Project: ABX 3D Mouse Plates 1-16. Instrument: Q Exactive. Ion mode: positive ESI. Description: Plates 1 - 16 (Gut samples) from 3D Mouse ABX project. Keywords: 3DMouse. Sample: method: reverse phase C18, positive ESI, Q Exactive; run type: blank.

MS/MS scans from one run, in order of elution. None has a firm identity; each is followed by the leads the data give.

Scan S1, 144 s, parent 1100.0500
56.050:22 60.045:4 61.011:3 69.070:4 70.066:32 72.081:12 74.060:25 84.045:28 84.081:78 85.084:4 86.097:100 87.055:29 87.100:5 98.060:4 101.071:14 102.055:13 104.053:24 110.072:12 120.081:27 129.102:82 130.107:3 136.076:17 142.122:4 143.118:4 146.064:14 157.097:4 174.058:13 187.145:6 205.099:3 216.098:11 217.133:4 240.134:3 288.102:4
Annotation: By mass alone: 136.076 C8H10NO+, 129.102 C6H13N2O+, 120.081 C8H10N+, 102.055 C4H8NO2+, 101.071 C4H9N2O+, 87.055 C3H7N2O+, 86.097 C5H12N+, 84.081 C5H10N+, 84.045 C4H6NO+, 74.060 C3H8NO+, 72.081 C4H10N+, 70.066 C4H8N+, 56.050 C3H6N+. Often a marker: 136.076 (tyrosine immonium), 120.081 (phenylalanine immonium), 86.097 (leucine or isoleucine immonium); isomers are possible.

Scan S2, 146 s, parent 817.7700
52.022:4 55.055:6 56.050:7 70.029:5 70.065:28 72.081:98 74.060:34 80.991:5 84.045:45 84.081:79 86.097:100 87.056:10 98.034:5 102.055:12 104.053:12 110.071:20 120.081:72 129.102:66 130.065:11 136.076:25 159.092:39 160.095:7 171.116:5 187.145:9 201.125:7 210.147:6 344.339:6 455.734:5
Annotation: By mass alone: 159.092 C10H11N2+, 136.076 C8H10NO+, 130.065 C9H8N+, 129.102 C6H13N2O+, 120.081 C8H10N+, 110.071 C5H8N3+, 102.055 C4H8NO2+, 87.056 C3H7N2O+, 86.097 C5H12N+, 84.081 C5H10N+, 84.045 C4H6NO+, 74.060 C3H8NO+, 72.081 C4H10N+, 70.065 C4H8N+, 70.029 C3H4NO+, 56.050 C3H6N+, 55.055 C4H7+. Often a marker: 159.092 (tryptophan immonium), 136.076 (tyrosine immonium), 120.081 (phenylalanine immonium); isomers are possible.

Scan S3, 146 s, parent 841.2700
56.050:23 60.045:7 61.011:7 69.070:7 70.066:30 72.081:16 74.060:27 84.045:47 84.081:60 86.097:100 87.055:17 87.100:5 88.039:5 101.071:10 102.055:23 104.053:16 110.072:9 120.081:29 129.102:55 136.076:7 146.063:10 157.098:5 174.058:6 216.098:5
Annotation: By mass alone: 157.098 C7H13N2O2+, 136.076 C8H10NO+, 129.102 C6H13N2O+, 120.081 C8H10N+, 102.055 C4H8NO2+, 101.071 C4H9N2O+, 87.055 C3H7N2O+, 86.097 C5H12N+, 84.081 C5H10N+, 84.045 C4H6NO+, 74.060 C3H8NO+, 72.081 C4H10N+, 70.066 C4H8N+, 69.070 C5H9+, 60.045 C2H6NO+, 56.050 C3H6N+. Often a marker: 120.081 (phenylalanine immonium), 86.097 (leucine or isoleucine immonium), 84.081 (lysine or pipecolate immonium); isomers are possible.

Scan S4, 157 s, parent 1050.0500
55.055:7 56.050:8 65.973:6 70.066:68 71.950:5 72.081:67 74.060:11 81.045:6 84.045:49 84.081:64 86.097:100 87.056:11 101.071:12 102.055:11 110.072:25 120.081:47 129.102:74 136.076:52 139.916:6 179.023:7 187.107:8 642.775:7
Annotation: By mass alone: 136.076 C8H10NO+, 129.102 C6H13N2O+, 120.081 C8H10N+, 110.072 C5H8N3+, 102.055 C4H8NO2+, 101.071 C4H9N2O+, 87.056 C3H7N2O+, 86.097 C5H12N+, 84.081 C5H10N+, 84.045 C4H6NO+, 81.045 C4H5N2+, 74.060 C3H8NO+, 72.081 C4H10N+, 70.066 C4H8N+, 56.050 C3H6N+, 55.055 C4H7+. Often a marker: 136.076 (tyrosine immonium), 120.081 (phenylalanine immonium), 110.072 (histidine immonium); isomers are possible.

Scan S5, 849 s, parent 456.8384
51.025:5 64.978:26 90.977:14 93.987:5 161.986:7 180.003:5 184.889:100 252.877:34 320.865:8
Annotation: Likely inorganic or metal-containing ion.
